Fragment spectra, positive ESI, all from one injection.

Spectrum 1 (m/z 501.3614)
100.111:49[C6H14N+] 102.066:100[C3H8N3O+] 111.071:12 112.085:9[C5H10N3+] 114.090:9[C6H12NO+] 117.090:11[C6H13O2+] 124.080:55 128.107:26[C7H14NO+] 129.065:13[C5H9N2O2+] 129.102:37[C6H13N2O+] 130.085:26[C6H12NO2+] 131.071:7 133.085:73 134.088:7 142.086:14[C7H12NO2+] 144.076:12[C5H10N3O2+] 146.092:32[C5H12N3O2+] 147.113:34[C6H15N2O2+] 155.100:6 156.100:22[C8H14NO2+] 166.091:12 168.107:9 177.112:24 196.086:7[C12H10N3+] 209.189:6[C14H25O+] 221.137:7 224.165:12[C13H22NO2+] 226.217:21[C14H28NO+] 241.194:7[C18H25+] 242.213:6[C14H28NO2+] 244.227:25[C14H30NO2+] 258.143:9[C11H20N3O4+] 332.260:7 354.274:8 355.258:13 501.365:40[precursor]
Result: C25H49N4O6+; most likely C25H48N4O6 as [M+H]+. No structure assigned. A better scan would help confirm this. RT 469 s.
Ranked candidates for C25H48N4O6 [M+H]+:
- CCCCCCCCCCCC(O)CC(=O)NC(CCC(N)=O)C(=O)NC(CCCCN)C(=O)O (in silico) (14%)
- not listed (86%)

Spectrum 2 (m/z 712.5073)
100.111:18[C6H14N+] 102.066:60[C3H8N3O+] 113.058:6 117.090:17[C6H13O2+] 124.080:58 131.069:8[C6H11O3+] 133.085:100 134.089:7 142.085:6[C7H12NO2+] 144.076:18[C5H10N3O2+] 146.093:31 147.112:8[C6H15N2O2+] 155.098:22 159.092:10[C10H11N2+] 166.089:18 168.106:8 175.095:5 177.112:30 185.164:10[C10H21N2O+] 188.102:17[C7H14N3O3+] 190.121:7[C12H16NO+] 196.133:8[C11H18NO2+] 199.126:7 210.117:7[C5H16N5O4+] 213.160:14 221.139:9 227.175:6 232.130:6 326.243:43 327.247:9 340.260:29 439.327:18 440.330:6 453.343:9 458.360:8 467.360:8
Result: Ion formula probably C39H66N7O5+. RT 470 s.

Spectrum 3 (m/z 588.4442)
100.111:74[C6H14N+] 101.114:4 128.106:3 156.101:4 185.165:10[C10H21N2O+] 199.180:7[C11H23N2O+] 210.149:5[C12H20NO2+] 213.160:13[C11H21N2O2+] 224.164:9[C13H22NO2+] 227.175:10[C12H23N2O2+] 340.259:100 341.262:19 354.275:3 467.358:26 468.362:7
Result: Tentatively CNC(C(=O)N(C)C(C(=O)N(C)C(C(=O)N(C)C(CC(C)C)C(=O)NCCc1ccccc1)C(C)C)C(C)C)C(C)C or a related isomer (C33H57N5O4, [M+H]+). Class: Carboxylic acids and derivatives. RT 475 s.

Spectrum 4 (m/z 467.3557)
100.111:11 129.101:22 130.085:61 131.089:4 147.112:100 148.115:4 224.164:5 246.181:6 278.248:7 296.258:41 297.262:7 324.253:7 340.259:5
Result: Low-mass fragments fit 100.111 C6H14N+. Formula candidates: C25H47N4O4+ (score 0.11, explains 91%). RT 476 s.

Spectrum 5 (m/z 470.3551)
129.102:20[C6H13N2O+] 130.085:57[C6H12NO2+] 131.089:3 147.112:100[C6H15N2O2+] 148.115:5 246.181:6[C11H24N3O3+] 278.247:7[C18H32NO+] 296.258:42[C18H34NO2+] 297.261:8 324.253:7[C19H34NO3+] 470.358:74[precursor]
Result: Ion formula probably C25H48N3O5+. RT 477 s.

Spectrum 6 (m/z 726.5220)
100.111:24[C6H14N+] 102.066:9[C3H8N3O+] 124.080:8 133.085:15 142.085:6[C7H12NO2+] 146.093:3 166.090:3 177.112:6 185.165:11[C10H21N2O+] 196.133:11[C11H18NO2+] 199.180:5[C11H23N2O+] 210.149:26[C12H20NO2+] 211.152:3 213.159:22[C11H21N2O2+] 214.163:3 227.175:12[C12H23N2O2+] 326.244:100 327.247:20 340.259:96 341.262:17 453.343:79 454.346:20 455.350:4 566.427:25 567.430:8
Result: C40H68N7O5+; most likely C40H67N7O5 as [M+H]+. No structure assigned. RT 479 s.

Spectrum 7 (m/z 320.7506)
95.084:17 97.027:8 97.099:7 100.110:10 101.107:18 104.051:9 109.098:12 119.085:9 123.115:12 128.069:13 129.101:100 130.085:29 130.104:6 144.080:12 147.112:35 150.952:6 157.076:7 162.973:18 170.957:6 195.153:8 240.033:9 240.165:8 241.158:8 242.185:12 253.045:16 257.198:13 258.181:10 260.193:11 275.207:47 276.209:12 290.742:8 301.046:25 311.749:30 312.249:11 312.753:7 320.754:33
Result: Low-mass fragments fit 101.107 C5H13N2+, 100.110 C6H14N+, 97.099 C7H13+. RT 479 s.

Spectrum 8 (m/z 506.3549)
95.084:9[C7H11+] 102.066:7[C3H8N3O+] 104.051:44 106.047:5 109.100:6[C8H13+] 124.080:5 129.101:26[C6H13N2O+] 130.086:63[C6H12NO2+] 131.088:7 133.085:8 147.112:100[C6H15N2O2+] 148.115:13 165.164:18[C12H21+] 166.167:4 177.113:3 189.164:10[C14H21+] 207.174:11[C14H23O+] 224.201:54[C14H26NO+] 225.204:16 278.153:8[C19H20NO+] 280.228:5[C17H30NO2+] 328.229:5 502.330:41 503.333:25 504.330:8 506.357:4[precursor]
Result: C28H48N3O5+; most likely C28H47N3O5 as [M+H]+. No structure assigned. A better scan would help confirm this. RT 480 s.

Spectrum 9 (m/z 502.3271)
95.084:5[C7H11+] 102.066:4[C3H8N3O+] 104.051:39[C4H10NS+] 109.100:6[C8H13+] 123.116:4 129.101:23[C6H13N2O+] 130.085:51[C6H12NO2+] 131.089:3 147.112:100[C6H15N2O2+] 148.115:6 165.163:12[C12H21+] 189.163:11[C14H21+] 207.174:9[C14H23O+] 224.201:55[C14H26NO+] 225.204:9 278.154:8[C11H24N3O3S+] 280.227:6[C17H30NO2+] 328.231:6[C18H34NO2S+] 356.224:3 502.330:86[precursor]
Result: C25H48N3O5S+; most likely C25H47N3O5S as [M+H]+. No structure assigned. Class: Carboxylic acids and derivatives. RT 483 s.
Ranked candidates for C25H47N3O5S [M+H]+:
- CCCCC=CCCCCCC(O)CC(=O)NC(CCSC)C(=O)NC(CCCCN)C(=O)O (in silico) (10%)
- not listed (90%)

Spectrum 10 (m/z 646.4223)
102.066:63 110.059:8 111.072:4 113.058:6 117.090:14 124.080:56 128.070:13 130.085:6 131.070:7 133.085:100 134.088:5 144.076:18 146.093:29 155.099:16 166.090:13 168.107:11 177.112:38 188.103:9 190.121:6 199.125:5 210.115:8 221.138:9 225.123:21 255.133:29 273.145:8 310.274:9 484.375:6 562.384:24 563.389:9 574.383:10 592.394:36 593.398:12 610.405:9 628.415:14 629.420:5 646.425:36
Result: Precursor loses H2O to 628.415, 3 H2O to 592.394. RT 485 s.

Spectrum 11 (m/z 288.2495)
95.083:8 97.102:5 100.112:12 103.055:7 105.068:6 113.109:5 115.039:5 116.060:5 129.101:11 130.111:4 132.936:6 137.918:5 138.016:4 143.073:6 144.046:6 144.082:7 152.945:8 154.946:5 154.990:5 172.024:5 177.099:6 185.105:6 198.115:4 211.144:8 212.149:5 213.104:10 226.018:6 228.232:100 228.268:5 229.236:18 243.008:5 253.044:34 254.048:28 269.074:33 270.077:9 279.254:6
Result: Ion formula probably C16H34NO3+. A better scan would help confirm this. Much of the strong signal is not assigned to this ion. RT 485 s.

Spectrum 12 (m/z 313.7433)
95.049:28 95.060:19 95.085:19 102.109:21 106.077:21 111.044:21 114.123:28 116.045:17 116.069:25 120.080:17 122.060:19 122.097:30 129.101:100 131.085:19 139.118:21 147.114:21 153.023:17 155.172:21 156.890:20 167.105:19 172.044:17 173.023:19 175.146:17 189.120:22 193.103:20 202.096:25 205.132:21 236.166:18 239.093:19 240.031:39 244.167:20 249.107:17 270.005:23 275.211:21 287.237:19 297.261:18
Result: No annotation. RT 487 s.

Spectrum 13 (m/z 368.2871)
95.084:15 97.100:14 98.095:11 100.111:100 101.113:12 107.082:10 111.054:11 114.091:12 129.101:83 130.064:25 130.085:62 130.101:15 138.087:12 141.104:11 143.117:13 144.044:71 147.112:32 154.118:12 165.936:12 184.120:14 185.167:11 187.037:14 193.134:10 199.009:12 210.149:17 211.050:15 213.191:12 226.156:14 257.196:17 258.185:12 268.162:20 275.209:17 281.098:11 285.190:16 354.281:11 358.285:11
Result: Low-mass fragments fit 100.111 C6H14N+, 98.095 C6H12N+, 97.100 C7H13+. RT 487 s.

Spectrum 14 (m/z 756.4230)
130.064:35[C9H8N+] 159.092:100[C10H11N2+] 160.095:11 173.128:16[C8H17N2O2+] 187.087:12[C11H11N2O+] 199.180:12[C11H23N2O+] 201.123:25[C9H17N2O3+] 213.160:13[C11H21N2O2+] 245.186:93 246.189:11 253.097:12 257.150:16 270.124:34 284.138:16[C16H18N3O2+] 288.135:14 298.212:12 312.134:79 313.137:16 314.207:19 369.192:26 370.233:35 387.203:13 395.171:43 413.181:58 414.185:14 427.291:11 445.301:36 494.239:27 512.250:44[C26H34N5O6+] 513.253:13 530.260:11 625.332:13 631.379:20 643.343:14 738.416:19[C38H56N7O8+ (H2O lost)] 756.425:38[precursor]
Result: Tentatively CCC(C)C1NC(=O)C(C(C)C)NC(=O)C(C(C)O)NC(=O)C(Cc2c[nH]c3ccccc23)NC(=O)C(NC(C)=O)C(C)OC(=O)C(CC(C)C)NC1=O or a related isomer (C38H57N7O9, [M+H]+). Class: Peptidomimetics. RT 488 s.
Ranked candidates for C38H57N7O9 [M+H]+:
- CCC(C)C1NC(=O)C(C(C)C)NC(=O)C(C(C)O)NC(=O)C(Cc2c[nH]c3ccccc23)NC(=O)C(NC(C)=O)C(C)OC(=O)C(CC(C)C)NC1=O (38%)
- not listed (62%)

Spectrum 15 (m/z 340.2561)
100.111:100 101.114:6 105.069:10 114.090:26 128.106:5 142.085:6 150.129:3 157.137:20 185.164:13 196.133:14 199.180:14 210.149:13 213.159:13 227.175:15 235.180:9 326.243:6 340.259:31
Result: Low-mass fragments fit 100.111 C6H14N+. Formula candidates: C18H34N3O3+ (score 0.22, explains 87%). RT 489 s.

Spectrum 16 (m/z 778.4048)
100.111:5[C6H14N+] 102.066:8[C3H8N3O+] 113.059:1 117.090:4[C6H13O2+] 124.080:8 133.085:16 144.076:3 146.093:4 155.098:3 159.091:2[C10H11N2+] 166.091:3 168.107:2 177.112:6 188.104:2 199.126:2 210.148:2[C12H20NO2+] 221.138:2 227.175:2 232.130:1 283.719:2 326.245:3 327.246:2 354.276:4 368.289:2 425.312:2 426.315:2 508.215:2 552.243:4 619.320:2 621.299:4 653.361:2 665.325:13 666.327:4 734.382:4 735.388:2 778.407:100[precursor]
Result: Tentatively CCC(C)C1NC(=O)C(C(C)C)NC(=O)C(C(C)O)NC(=O)C(Cc2c[nH]c3ccccc23)NC(=O)C(NC(C)=O)C(C)OC(=O)C(CC(C)C)NC1=O or a related isomer (C38H57N7O9, [M+Na]+). Another ion of the same compound would help confirm this. RT 491 s.

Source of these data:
Organism: Photorhabdus or Xenorhabdus
MS platform: impact
Preparation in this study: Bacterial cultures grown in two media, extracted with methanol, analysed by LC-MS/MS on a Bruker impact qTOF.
Material: bacterial culture extract
Extract: methanol
Method: Bruker impact qTOF LC-MS/MS
Project: PhotoXeno Thai screen
Tags: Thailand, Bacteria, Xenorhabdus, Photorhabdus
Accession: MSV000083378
